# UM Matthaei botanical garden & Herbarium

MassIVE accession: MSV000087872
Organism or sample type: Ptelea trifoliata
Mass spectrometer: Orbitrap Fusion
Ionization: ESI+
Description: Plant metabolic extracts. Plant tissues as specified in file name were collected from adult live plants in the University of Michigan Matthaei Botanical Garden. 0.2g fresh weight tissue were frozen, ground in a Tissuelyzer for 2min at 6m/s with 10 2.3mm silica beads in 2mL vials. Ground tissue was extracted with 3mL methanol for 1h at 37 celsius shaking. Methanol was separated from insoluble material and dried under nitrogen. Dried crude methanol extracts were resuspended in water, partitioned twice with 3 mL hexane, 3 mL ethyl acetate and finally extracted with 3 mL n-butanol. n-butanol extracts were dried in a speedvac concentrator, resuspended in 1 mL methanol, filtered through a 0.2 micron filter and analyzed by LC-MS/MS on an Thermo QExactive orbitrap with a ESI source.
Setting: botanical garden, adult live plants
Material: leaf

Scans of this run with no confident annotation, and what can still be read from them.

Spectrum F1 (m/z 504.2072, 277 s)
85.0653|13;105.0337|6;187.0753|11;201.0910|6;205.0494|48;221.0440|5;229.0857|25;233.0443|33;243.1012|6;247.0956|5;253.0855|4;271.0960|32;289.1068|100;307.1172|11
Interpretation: Ion C22H34NO12+, likely [M+NH4]+ of C22H30O12; structure open.
Peaks: 85.0653 = C5H9O+ | 105.0337 = C7H5O+ | 187.0753 = C12H11O2+ | 201.0910 = C13H13O2+ | 205.0494 = C11H9O4+ | 221.0440 = C11H9O5+ | 229.0857 = C14H13O3+ | 233.0443 = C12H9O5+ | 243.1012 = C15H15O3+ | 247.0956 = C14H15O4+ | 271.0960 = C16H15O4+ | 307.1172 = C16H19O6+

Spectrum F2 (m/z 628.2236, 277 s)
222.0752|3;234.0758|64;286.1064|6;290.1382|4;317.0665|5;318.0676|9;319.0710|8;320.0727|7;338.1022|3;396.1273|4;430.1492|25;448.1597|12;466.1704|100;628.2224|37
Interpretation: Ion C28H38NO15+, likely [M+H]+ of C28H37NO15; structure open.
Peaks: 234.0758 = C12H12NO4+ | 286.1064 = C16H16NO4+ | 290.1382 = C16H20NO4+ | 317.0665 = C16H13O7+ | 318.0676 = C8H16NO12+ | 430.1492 = C22H24NO8+ | 448.1597 = C22H26NO9+ | 466.1704 = C22H28NO10+ | 628.2224 = C28H38NO15+ (precursor)

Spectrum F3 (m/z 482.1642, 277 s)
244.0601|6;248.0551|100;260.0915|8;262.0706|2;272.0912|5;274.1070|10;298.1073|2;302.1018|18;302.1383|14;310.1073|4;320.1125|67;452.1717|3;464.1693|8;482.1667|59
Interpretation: Ion C22H28NO11+, likely [M+H]+ of C22H27NO11; structure open.
Peaks: 244.0601 = C13H10NO4+ | 248.0551 = C12H10NO5+ | 260.0915 = C14H14NO4+ | 272.0912 = C15H14NO4+ | 274.1070 = C15H16NO4+ | 302.1018 = C16H16NO5+ | 302.1383 = C17H20NO4+ | 320.1125 = C16H18NO6+ | 482.1667 = C22H28NO11+ (precursor)

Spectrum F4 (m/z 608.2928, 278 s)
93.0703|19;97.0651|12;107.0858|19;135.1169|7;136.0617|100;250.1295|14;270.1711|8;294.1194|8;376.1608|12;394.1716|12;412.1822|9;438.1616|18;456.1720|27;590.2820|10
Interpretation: Ion formula probably C27H46NO14+. This scan alone may not settle the call.
Peaks: 93.0703 = C7H9+ | 97.0651 = C6H9O+ | 107.0858 = C8H11+ | 135.1169 = C10H15+ | 250.1295 = C10H20NO6+ | 270.1711 = C14H24NO4+ | 294.1194 = C11H20NO8+ | 376.1608 = C16H26NO9+ | 394.1716 = C16H28NO10+ | 412.1822 = C16H30NO11+ | 438.1616 = C17H28NO12+ | 456.1720 = C17H30NO13+ | 590.2820 = C27H44NO13+ (loss of H2O)

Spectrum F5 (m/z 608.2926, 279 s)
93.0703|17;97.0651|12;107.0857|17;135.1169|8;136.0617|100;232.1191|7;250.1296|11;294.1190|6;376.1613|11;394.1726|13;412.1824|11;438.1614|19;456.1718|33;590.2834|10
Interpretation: Ion formula probably C27H46NO14+. This scan alone may not settle the call.
Peaks: 93.0703 = C7H9+ | 97.0651 = C6H9O+ | 107.0857 = C8H11+ | 135.1169 = C10H15+ | 232.1191 = C10H18NO5+ | 250.1296 = C10H20NO6+ | 294.1190 = C11H20NO8+ | 376.1613 = C16H26NO9+ | 394.1726 = C16H28NO10+ | 412.1824 = C16H30NO11+ | 438.1614 = C17H28NO12+ | 456.1718 = C17H30NO13+ | 590.2834 = C27H44NO13+ (loss of H2O)

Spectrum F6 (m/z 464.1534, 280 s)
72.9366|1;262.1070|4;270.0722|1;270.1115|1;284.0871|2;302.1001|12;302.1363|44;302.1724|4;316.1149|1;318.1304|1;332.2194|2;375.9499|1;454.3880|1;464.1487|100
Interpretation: Losses from the precursor: C6H10O5 to 302.1001. Ranked ion formulas (unconfirmed): C20H27NNaO10+, score 0.26. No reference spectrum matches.

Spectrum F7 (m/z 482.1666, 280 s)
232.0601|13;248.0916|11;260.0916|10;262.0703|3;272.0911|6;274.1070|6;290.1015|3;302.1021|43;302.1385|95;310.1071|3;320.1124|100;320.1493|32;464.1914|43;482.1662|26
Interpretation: Ion C22H28NO11+, likely [M+H]+ of C22H27NO11; structure open. This scan alone may not settle the call.
Peaks: 232.0601 = C12H10NO4+ | 248.0916 = C13H14NO4+ | 260.0916 = C14H14NO4+ | 272.0911 = C15H14NO4+ | 274.1070 = C15H16NO4+ | 302.1021 = C16H16NO5+ | 302.1385 = C17H20NO4+ | 320.1124 = C16H18NO6+ | 320.1493 = C17H22NO5+ | 482.1662 = C22H28NO11+ (precursor)

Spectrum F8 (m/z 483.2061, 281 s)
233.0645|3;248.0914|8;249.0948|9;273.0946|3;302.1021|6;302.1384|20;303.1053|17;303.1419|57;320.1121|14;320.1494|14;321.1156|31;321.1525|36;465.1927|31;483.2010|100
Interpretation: Composition C23H32NO10+; not identified further. The selected precursor is its M+1 isotope peak.

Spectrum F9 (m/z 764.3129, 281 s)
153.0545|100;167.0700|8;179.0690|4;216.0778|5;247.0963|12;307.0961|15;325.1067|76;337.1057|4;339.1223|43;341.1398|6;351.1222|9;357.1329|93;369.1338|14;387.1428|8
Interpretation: Tentatively COc1cc(C(O)C(CO)Oc2c(OC)cc(C3Oc4c(OC)cc(C=CCO)cc4C3COC3OC(CO)C(O)C(O)C3O)cc2OC)ccc1O or a related isomer (C37H46O16, [M+NH4]+).
Peaks: 153.0545 = C8H9O3+ | 167.0700 = C9H11O3+ | 247.0963 = C14H15O4+ | 307.0961 = C19H15O4+ | 325.1067 = C19H17O5+ | 339.1223 = C20H19O5+ | 341.1398 = C20H21O5+ | 351.1222 = C21H19O5+ | 357.1329 = C20H21O6+ | 369.1338 = C21H21O6+ | 387.1428 = C21H23O7+
Structure candidates for C37H46O16 [M+NH4]+, most likely first: COc1cc(C(O)C(CO)Oc2c(OC)cc(C3Oc4c(OC)cc(C=CCO)cc4C3COC3OC(CO)C(O)C(O)C3O)cc2OC)ccc1O: 0.13 | COc1cc(C(O)C(CO)Oc2c(OC)cc(C3Oc4c(OC)cc(C=CCO)cc4C3CO)cc2OC)ccc1OC1OC(CO)C(O)C(O)C1O (in silico): 0.03 | none of these: 0.84

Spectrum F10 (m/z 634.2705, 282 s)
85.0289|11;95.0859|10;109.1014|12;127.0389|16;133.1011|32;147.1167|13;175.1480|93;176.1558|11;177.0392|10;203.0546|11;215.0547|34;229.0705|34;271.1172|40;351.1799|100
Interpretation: Ion C28H44NO15+, likely [M+NH4]+ of C28H40O15; structure open.
Peaks: 85.0289 = C4H5O2+ | 95.0859 = C7H11+ | 109.1014 = C8H13+ | 127.0389 = C6H7O3+ | 133.1011 = C10H13+ | 147.1167 = C11H15+ | 175.1480 = C13H19+ | 176.1558 = C13H20+• | 177.0392 = C6H9O6+ | 203.0546 = C8H11O6+ | 215.0547 = C9H11O6+ | 229.0705 = C10H13O6+ | 271.1172 = C13H19O6+ | 351.1799 = C19H27O6+

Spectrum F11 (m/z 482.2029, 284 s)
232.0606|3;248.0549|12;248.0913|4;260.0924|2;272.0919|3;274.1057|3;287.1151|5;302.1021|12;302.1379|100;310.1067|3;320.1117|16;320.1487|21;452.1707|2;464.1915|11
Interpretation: Ion C23H32NO10+, likely [M+H]+ of C23H31NO10; structure open.
Peaks: 248.0549 = C12H10NO5+ | 248.0913 = C13H14NO4+ | 302.1021 = C16H16NO5+ | 302.1379 = C17H20NO4+ | 320.1117 = C16H18NO6+ | 320.1487 = C17H22NO5+ | 464.1915 = C23H30NO9+ (loss of H2O)

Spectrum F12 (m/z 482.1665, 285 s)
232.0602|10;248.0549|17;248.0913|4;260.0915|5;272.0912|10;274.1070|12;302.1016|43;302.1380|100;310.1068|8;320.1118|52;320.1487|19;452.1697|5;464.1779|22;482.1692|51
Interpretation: Ion C22H28NO11+, likely [M+H]+ of C22H27NO11; structure open.
Peaks: 232.0602 = C12H10NO4+ | 248.0549 = C12H10NO5+ | 248.0913 = C13H14NO4+ | 260.0915 = C14H14NO4+ | 272.0912 = C15H14NO4+ | 274.1070 = C15H16NO4+ | 302.1016 = C16H16NO5+ | 302.1380 = C17H20NO4+ | 320.1118 = C16H18NO6+ | 320.1487 = C17H22NO5+ | 482.1692 = C22H28NO11+ (precursor)

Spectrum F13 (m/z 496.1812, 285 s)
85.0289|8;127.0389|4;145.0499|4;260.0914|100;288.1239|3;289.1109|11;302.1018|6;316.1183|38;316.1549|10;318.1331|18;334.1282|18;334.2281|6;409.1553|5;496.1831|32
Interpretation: Ion formula probably C23H30NO11+.
Peaks: 85.0289 = C4H5O2+ | 127.0389 = C6H7O3+ | 260.0914 = C14H14NO4+ | 302.1018 = C16H16NO5+ | 316.1183 = C17H18NO5+ | 316.1549 = C18H22NO4+ | 318.1331 = C17H20NO5+ | 334.1282 = C17H20NO6+ | 496.1831 = C23H30NO11+ (precursor)

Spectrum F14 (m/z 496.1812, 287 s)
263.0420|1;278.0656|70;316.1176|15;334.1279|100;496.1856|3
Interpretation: Ion C23H30NO11+, likely [M+H]+ of C23H29NO11; structure open.
Peaks: 278.0656 = C13H12NO6+ | 316.1176 = C17H18NO5+ | 334.1279 = C17H20NO6+ | 496.1856 = C23H30NO11+ (precursor)

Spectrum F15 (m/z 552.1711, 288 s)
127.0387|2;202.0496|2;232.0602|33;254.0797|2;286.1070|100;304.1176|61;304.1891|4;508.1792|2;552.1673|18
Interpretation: Ion formula probably C23H31NNaO13+. This ion alone may not settle the call.
Peaks: 232.0602 = C12H10NO4+ | 286.1070 = C16H16NO4+ | 304.1176 = C16H18NO5+ | 552.1673 = C23H31NNaO13+ (precursor)

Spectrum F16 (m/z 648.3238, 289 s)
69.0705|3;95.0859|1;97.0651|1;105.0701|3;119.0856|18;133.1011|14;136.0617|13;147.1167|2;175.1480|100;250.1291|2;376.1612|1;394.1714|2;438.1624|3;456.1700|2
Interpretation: Fragments with one fitting formula: 133.1011 C10H13+, 119.0856 C9H11+. No confident formula. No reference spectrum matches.

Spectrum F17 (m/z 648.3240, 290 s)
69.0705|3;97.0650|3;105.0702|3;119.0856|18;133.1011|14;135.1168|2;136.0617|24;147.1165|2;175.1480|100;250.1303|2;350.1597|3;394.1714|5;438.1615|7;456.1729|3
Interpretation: Fragments with one fitting formula: 133.1011 C10H13+, 119.0856 C9H11+. No confident formula. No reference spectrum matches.

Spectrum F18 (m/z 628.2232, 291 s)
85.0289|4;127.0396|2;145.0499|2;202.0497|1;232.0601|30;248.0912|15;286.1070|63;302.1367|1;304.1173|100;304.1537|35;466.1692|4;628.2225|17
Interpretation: Ion C28H38NO15+, likely [M+H]+ of C28H37NO15; structure open. Likely class: Quinolines and derivatives.
Peaks: 232.0601 = C12H10NO4+ | 248.0912 = C13H14NO4+ | 286.1070 = C16H16NO4+ | 304.1173 = C16H18NO5+ | 304.1537 = C17H22NO4+ | 628.2225 = C28H38NO15+ (precursor)
Structure candidates for C28H37NO15 [M+H]+, most likely first: COc1c2c(nc3c4c(ccc13)OCO4)OC(C(C)(C)OC1OC(COC3OC(CO)C(O)C(O)C3O)C(O)C(O)C1O)C2 (in silico): 0.11 | none of these: 0.89

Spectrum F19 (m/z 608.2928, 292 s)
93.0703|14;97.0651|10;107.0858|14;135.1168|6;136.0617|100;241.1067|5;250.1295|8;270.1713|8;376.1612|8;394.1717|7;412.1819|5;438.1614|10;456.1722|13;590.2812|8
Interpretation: Ion formula probably C27H46NO14+. This scan alone may not settle the call.

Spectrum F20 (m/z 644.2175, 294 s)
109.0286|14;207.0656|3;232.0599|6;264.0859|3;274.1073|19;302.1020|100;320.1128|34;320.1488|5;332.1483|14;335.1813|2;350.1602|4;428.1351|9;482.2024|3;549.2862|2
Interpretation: Composition C28H38NO16+; not identified further. This scan alone may not settle the call.
Peaks: 109.0286 = C6H5O2+ | 232.0599 = C12H10NO4+ | 274.1073 = C15H16NO4+ | 302.1020 = C16H16NO5+ | 320.1128 = C16H18NO6+ | 320.1488 = C17H22NO5+ | 332.1483 = C18H22NO5+

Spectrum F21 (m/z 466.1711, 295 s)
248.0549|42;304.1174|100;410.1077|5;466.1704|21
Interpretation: Ion formula probably C22H28NO10+.
Peaks: 248.0549 = C12H10NO5+ | 304.1174 = C16H18NO5+ | 410.1077 = C18H20NO10+ (loss of C4H8) | 466.1704 = C22H28NO10+ (precursor)

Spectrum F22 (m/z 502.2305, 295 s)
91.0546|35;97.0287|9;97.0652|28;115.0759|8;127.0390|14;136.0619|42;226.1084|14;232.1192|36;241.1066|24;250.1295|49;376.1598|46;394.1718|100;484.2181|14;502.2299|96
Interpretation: Ranked ion formulas (unconfirmed): C23H36NO11+, score 0.63. Under C23H36NO11+: fragments: 484.2181 C23H34NO10+, 394.1718 C16H28NO10+, 376.1598 C16H26NO9+, 250.1295 C10H20NO6+, 241.1066 C12H17O5+, 232.1192 C10H18NO5+, 226.1084 C11H16NO4+, 127.0390 C6H7O3+, 115.0759 C6H11O2+, 97.0652 C6H9O+, 97.0287 C5H5O2+, 91.0546 C7H7+. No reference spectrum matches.

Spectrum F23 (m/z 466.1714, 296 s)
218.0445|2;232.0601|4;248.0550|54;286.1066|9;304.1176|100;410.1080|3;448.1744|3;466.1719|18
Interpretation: Ion formula probably C22H28NO10+.
Peaks: 232.0601 = C12H10NO4+ | 248.0550 = C12H10NO5+ | 286.1066 = C16H16NO4+ | 304.1176 = C16H18NO5+ | 466.1719 = C22H28NO10+ (precursor)

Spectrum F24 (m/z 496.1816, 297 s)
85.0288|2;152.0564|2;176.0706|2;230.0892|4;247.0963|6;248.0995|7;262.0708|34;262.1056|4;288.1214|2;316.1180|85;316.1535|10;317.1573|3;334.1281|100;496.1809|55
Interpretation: Ion C23H30NO11+, likely [M+H]+ of C23H29NO11; structure open.
Peaks: 247.0963 = C14H15O4+ | 262.0708 = C13H12NO5+ | 316.1180 = C17H18NO5+ | 316.1535 = C18H22NO4+ | 334.1281 = C17H20NO6+ | 496.1809 = C23H30NO11+ (precursor)

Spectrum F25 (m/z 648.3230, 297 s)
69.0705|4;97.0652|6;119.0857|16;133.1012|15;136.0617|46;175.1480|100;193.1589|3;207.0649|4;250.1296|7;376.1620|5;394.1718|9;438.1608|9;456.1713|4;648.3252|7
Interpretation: Fragments with one fitting formula: 133.1012 C10H13+, 119.0857 C9H11+, 97.0652 C6H9O+. No confident formula. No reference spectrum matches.

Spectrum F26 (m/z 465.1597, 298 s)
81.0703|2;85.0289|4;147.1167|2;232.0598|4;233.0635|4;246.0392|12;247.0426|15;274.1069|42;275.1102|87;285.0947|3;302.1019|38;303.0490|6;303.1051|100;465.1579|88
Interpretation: Ranked ion formulas (unconfirmed): C24H25N4O4S+, score 0.11. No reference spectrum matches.

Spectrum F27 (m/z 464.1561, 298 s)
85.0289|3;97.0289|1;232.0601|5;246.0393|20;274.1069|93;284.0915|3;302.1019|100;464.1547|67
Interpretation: Ion formula probably C22H26NO10+.
Peaks: 232.0601 = C12H10NO4+ | 246.0393 = C12H8NO5+ | 274.1069 = C15H16NO4+ | 302.1019 = C16H16NO5+ | 464.1547 = C22H26NO10+ (precursor)

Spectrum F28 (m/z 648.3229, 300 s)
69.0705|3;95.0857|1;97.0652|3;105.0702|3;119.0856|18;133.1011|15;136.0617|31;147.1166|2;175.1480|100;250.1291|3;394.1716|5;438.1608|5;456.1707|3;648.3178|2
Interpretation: Ion formula probably C30H50NO14+. This ion alone may not settle the call.
Peaks: 119.0856 = C9H11+ | 133.1011 = C10H13+ | 175.1480 = C13H19+ | 394.1716 = C16H28NO10+ | 438.1608 = C17H28NO12+ | 648.3178 = C30H50NO14+ (precursor)

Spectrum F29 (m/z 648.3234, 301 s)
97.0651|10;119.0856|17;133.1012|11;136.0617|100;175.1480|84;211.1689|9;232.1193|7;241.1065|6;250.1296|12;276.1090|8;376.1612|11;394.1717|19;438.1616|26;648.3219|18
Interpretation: Ion formula probably C30H50NO14+. This ion alone may not settle the call.
Peaks: 97.0651 = C6H9O+ | 119.0856 = C9H11+ | 133.1012 = C10H13+ | 175.1480 = C13H19+ | 211.1689 = C13H23O2+ | 232.1193 = C10H18NO5+ | 241.1065 = C12H17O5+ | 250.1296 = C10H20NO6+ | 276.1090 = C11H18NO7+ | 376.1612 = C16H26NO9+ | 394.1717 = C16H28NO10+ | 438.1616 = C17H28NO12+ | 648.3219 = C30H50NO14+ (precursor)
